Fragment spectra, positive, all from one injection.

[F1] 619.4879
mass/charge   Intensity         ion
   133.0838          86
   184.0715          72
   185.0705          45
   222.1479          42
   242.0742          43
   245.1303          48
   287.1724          44
   290.2156          45
   297.2439          53 C18H33O3+
   320.2654          44
   321.2374         999 C18H34NaO3+
   322.2448         128
   323.2471          69
   346.2542          48
   351.2501          72
   376.2314          46
   451.1468          50
   601.6476          45
What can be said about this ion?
Best ion formula, uncertain: C36H68NaO6+. A better scan would help confirm this. Retention time: 472 s.

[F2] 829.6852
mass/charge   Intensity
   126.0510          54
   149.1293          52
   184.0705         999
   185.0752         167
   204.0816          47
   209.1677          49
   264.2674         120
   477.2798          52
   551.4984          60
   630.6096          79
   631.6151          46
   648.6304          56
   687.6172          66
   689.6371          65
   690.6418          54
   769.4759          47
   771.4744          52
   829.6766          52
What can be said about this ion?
Best ion formula, uncertain: C47H94N2O7P+. A better scan would help confirm this. Retention time: 480 s.

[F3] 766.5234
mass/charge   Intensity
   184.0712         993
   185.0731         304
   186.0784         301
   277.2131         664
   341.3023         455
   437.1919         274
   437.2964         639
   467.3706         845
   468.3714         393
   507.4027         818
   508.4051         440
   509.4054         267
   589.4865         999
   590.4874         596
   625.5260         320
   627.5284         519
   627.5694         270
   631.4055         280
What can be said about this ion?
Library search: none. No formula scored well. Mass differences fit C6H8O6 to 590.4874. Retention time: 467 s.

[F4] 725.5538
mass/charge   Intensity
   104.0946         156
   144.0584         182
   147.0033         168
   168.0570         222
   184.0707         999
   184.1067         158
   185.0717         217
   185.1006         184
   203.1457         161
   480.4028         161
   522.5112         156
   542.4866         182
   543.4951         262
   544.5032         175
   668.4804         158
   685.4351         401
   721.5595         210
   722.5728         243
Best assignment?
Best ion formula, uncertain: C41H78N2O6P+. A better scan would help confirm this. Retention time: 532 s.

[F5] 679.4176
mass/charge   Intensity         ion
   144.0624          27
   177.1607          28
   184.0747          40
   191.0574          25
   199.1761          25
   267.1230          34 C14H19O5+
   309.2841          25
   316.1458          25
   323.1842          34
   324.1870          50
   325.2840          29
   353.2636         141 C19H38NaO4+
   360.1861          26
   360.2373          30
   428.8912          27
   473.2368          26
   608.3977          32
   679.4182         999 precursor
What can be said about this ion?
Likely CC(C)(C)c1cc(CCC(=O)OCC(CO)(CO)COC(=O)CCc2cc(C(C)(C)C)c(O)c(C(C)(C)C)c2)cc(C(C)(C)C)c1O (C39H60O8, [M+Na]+). Class: Benzene and substituted derivatives. This ion alone may not settle the call. Retention time: 509 s.

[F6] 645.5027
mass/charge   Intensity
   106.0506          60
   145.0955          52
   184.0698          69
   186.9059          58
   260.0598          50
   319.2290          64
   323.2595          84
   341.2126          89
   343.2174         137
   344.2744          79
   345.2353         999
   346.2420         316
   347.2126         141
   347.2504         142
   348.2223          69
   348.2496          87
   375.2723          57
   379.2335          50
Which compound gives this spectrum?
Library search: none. Candidate ion formulas, none certain: C35H69N2O8+, score 0.15. Low-mass fragments fit 145.0955 C6H13N2O2+. Retention time: 455 s.

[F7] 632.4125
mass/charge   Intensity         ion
   184.0752         228
   187.0725         200
   195.1007         157 C11H15O3+
   205.0828         299
   233.0796         334 C13H13O4+
   251.0898         999 C13H15O5+
   252.0862         226 C12H14NO5+
   269.1006         645 C13H17O6+
   348.1421         171 C18H22NO6+
   403.2104         205 C23H31O6+
   404.2173         175
   489.2991         154
   520.3029         164
   572.3946         159 C34H54NO6+
   573.3903         184
   575.3469         230
   630.3998         299
   632.4096         937 precursor
What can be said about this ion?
Best ion formula, uncertain: C36H58NO8+. A better scan would help confirm this. Retention time: 540 s.

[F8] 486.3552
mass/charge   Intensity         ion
    95.0822          79
    96.0909          87
   107.0664          77
   118.0815          80
   143.0816          66
   149.0574          88 C7H10NaO2+
   167.0686         277
   177.1074          65
   182.0864          68
   204.0957         106
   244.0921         128 C12H15NNaO3+
   262.1064         167
   374.2306         596 C20H33NNaO4+
   375.2289         212
   442.3407          66
   465.4239          66
   484.3872         121
   486.3543         999 precursor
What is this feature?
Ion C28H49NNaO4+, likely [M+Na]+ of C28H49NO4; structure open. Class: Fatty Acyls. This ion alone may not settle the call. Retention time: 592 s.

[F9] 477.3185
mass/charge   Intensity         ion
   109.0670          43
   109.0961          46
   126.0646          45
   136.9964          46
   153.0524         446 C6H10NaO3+
   154.0547          98
   155.0582          44
   163.1151          48
   166.0939          46
   192.0422          51
   253.0692          55
   296.1215          45
   305.1645          48
   365.1932         557 C18H30NaO6+
   366.2436          57
   475.3279          70
   475.4531          44
   477.3184         999 precursor
Annotation?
Ion C26H46NaO6+, likely [M+Na]+ of C26H46O6; structure open. A better scan would help confirm this. Retention time: 577 s.

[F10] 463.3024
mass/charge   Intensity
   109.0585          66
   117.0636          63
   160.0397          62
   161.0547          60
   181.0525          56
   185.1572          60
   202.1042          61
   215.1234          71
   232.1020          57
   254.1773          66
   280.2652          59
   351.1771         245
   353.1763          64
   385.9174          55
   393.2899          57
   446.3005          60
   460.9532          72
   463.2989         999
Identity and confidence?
Best ion formula, uncertain: C26H40N4NaO2+. This ion alone may not settle the call. Retention time: 537 s.

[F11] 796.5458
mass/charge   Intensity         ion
    86.0920         265
   101.0704         101
   146.9786         237
   184.0713         999
   259.1889          96 C14H27O4+
   613.4819         270
   625.5089         126
   653.5388         225
   654.5574         133
   656.5582         114 C42H74NO4+
   667.4805         204
   725.5602         364
   726.5605         108
   727.5583         146
   737.4767         255 C41H70O9P+
   739.4830         151 C41H72O9P+
   780.5690         120
   796.5506         397 precursor
Identity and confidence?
Ion C44H79NO9P+, likely [M+H]+ of C44H78NO9P; structure open. Retention time: 601 s.

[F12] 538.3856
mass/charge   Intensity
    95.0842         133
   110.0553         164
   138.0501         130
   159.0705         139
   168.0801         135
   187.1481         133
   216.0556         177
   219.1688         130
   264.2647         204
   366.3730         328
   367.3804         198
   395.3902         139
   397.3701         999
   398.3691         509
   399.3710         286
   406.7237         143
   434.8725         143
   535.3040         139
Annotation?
Best ion formula, uncertain: C27H57NO7P+. Retention time: 532 s.

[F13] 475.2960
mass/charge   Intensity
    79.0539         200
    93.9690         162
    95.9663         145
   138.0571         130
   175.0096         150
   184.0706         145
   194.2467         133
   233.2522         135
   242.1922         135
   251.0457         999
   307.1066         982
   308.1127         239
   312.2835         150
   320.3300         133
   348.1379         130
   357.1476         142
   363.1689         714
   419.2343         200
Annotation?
Best ion formula, uncertain: C28H44O4P+. Retention time: 497 s.

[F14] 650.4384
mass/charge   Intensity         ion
    66.9826          66
   124.9975          85
   151.1289          58
   179.0677          58
   184.0708         999
   185.0735          99
   201.1556          61
   204.0814          59  C15H10N+
   305.2483          58 C20H33O2+
   320.2299          86
   321.2396         842 C20H33O3+
   322.2412         280
   323.2512          57
   351.2472          81
   491.3385          58
   554.2792          58
   647.4619          81
   650.4337         154 precursor
Identity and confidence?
Best ion formula, uncertain: C33H65NO9P+. Class: Glycerophospholipids. Retention time: 470 s.

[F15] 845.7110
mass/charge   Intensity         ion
    86.0902         125
    95.0843          57    C7H11+
   112.1171          51
   137.1245          54
   138.8689          62
   180.9538          54  C3H2O7P+
   184.0713         999
   185.0727         149
   229.1296          52 C7H22N2O4P+
   245.1216          49
   264.2639          60
   282.2838          62
   339.2866          79 C21H39O3+
   590.5303          59
   661.6114         175
   662.6097         118
   664.9663          62
   700.5064          53
What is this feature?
Best ion formula, uncertain: C48H98N2O7P+. Retention time: 529 s.

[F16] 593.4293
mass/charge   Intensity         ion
    86.0958          94   C5H12N+
   125.0021         114
   140.0700         103 C7H10NO2+
   157.0737         105 C3H14N2O3P+
   172.1325         103 C9H18NO2+
   179.1851         103
   183.0831          97
   184.0726         999
   185.0725          97
   186.0755         111
   263.2339         109
   281.0814         131
   341.2084          97 C15H34O6P+
   343.1805         100
   409.3743         105 C25H49N2O2+
   478.2903         101 C23H45NO7P+
   534.3405         198
   590.4262         284
Identity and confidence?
A weak lead: LPC 22:2 or its isomer PC O-22:2, C30H58NO7P, [M+NH4]+. Retention time: 496 s.

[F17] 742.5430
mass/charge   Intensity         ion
   146.9791         263
   184.0694         999
   185.0733         162
   265.2501         153  C18H33O+
   381.2969         268 C23H41O4+
   537.4852         128 C34H65O4+
   538.5078         145
   558.4821         382
   559.4705         255 C36H63O4+
   560.4808         147
   599.4998         274 C39H67O4+
   601.5168         128 C39H69O4+
   603.5358         567 C39H71O4+
   604.5340         330
   605.5449         467
   682.4818         395 C38H69NO7P+
   683.4792         335
   742.5535         344
Which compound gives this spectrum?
Best ion formula, uncertain: C41H77NO8P+. A better scan would help confirm this. Retention time: 542 s.

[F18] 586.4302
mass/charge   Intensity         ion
   132.0999         237
   133.1016         148   C10H13+
   135.0807         233   C9H11O+
   153.0520         133
   161.0583         211  C10H9O2+
   163.0727         299
   164.0772         123
   179.0671         239
   181.0475         726   C9H9O4+
   182.0504         177
   191.0703         290 C11H11O3+
   207.0625         504
   209.0812         483 C11H13O4+
   210.0858         216
   235.0579         602 C12H11O5+
   236.0614         133
   253.0690         999 C12H13O6+
   310.1297         160 C15H20NO6+
Identity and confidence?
Ion C32H60NO8+, likely [M+NH4]+ of C32H56O8; structure open. Retention time: 580 s.

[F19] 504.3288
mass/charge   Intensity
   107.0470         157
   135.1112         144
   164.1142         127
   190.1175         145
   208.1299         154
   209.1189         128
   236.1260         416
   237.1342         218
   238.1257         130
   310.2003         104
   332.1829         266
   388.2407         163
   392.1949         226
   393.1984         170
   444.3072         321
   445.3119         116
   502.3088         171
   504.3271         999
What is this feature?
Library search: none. No formula scored well. Mass differences fit C2H4O2 to 444.3072. Low-mass fragments fit 135.1112 C5H15N2O2+. Retention time: 525 s.

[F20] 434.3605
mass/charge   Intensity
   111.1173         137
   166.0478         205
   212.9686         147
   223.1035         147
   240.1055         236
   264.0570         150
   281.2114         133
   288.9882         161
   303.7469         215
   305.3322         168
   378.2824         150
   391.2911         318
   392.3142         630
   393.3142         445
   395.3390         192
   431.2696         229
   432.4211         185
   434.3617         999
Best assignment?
Best ion formula, uncertain: C27H48NO3+. A better scan would help confirm this. Much of the strong signal is not assigned to this ion. Retention time: 595 s.

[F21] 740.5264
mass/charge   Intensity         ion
   146.9781         164
   164.0075          99
   184.0711         999
   186.0746         104
   282.2756         127
   313.2751         132
   314.2797         125
   361.2789         109
   542.4968         119
   599.5006         374 C39H67O4+
   600.5113          88 C35H71NO4P+
   601.5182         254 C39H69O4+
   602.5214         115
   603.5314         405 C39H71O4+
   663.4937         228 C36H72O8P+
   666.4901          88
   684.5012         124
   725.5551          92
Identity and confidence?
Best ion formula, uncertain: C41H75NO8P+. Class: Glycerophospholipids. Retention time: 600 s.

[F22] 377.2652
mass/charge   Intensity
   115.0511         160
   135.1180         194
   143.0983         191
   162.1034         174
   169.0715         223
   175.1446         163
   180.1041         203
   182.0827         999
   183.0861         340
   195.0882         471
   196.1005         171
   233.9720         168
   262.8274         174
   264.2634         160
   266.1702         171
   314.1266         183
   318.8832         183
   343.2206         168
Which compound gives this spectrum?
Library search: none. Candidate ion formulas, none certain: C18H37N2O6+, score 0.09. Retention time: 477 s.

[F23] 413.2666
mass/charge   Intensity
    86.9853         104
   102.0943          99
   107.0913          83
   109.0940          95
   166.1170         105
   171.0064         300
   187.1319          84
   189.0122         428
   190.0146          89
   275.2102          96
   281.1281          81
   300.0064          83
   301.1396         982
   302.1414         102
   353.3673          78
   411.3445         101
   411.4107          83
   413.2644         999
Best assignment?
Tentatively Dioctyl Phthalate, CCCCCCCCOC(=O)c1ccccc1C(=O)OCCCCCCCC or a related isomer (C24H38O4, [M+Na]+). Retention time: 587 s.

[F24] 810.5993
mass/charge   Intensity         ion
    87.1002          45
   146.9775          35
   184.0714         999
   185.0724         170
   346.2546          45
   397.2697          46
   455.3056          56
   457.2732          36
   461.2592          83
   551.4994          73 C35H67O4+
   625.5204          36
   626.5830          36
   651.5034          43
   796.3874          36
   807.5332          36
   807.5788          43
   808.5869          82
   810.6007         137 precursor
Identity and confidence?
Ion C46H85NO8P+, likely [M+H]+ of C46H84NO8P; structure open. Class: Glycerophospholipids. Retention time: 482 s.

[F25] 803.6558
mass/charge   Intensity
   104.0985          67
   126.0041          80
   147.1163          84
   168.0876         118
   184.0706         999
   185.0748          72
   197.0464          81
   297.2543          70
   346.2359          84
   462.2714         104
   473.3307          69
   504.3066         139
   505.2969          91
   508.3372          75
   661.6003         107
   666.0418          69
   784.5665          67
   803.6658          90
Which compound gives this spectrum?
The ion is C45H92N2O7P+. A better scan would help confirm this. Retention time: 453 s.

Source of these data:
Source given for the study: Homo sapiens
Mass spectrometer: maXis
Preparation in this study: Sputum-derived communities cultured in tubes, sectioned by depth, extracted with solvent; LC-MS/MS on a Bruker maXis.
Run details: material: sputum culture section; treatment: tobramycin
Title: 3D WinCF Tubes
Tags: cystic fibrosis
MassIVE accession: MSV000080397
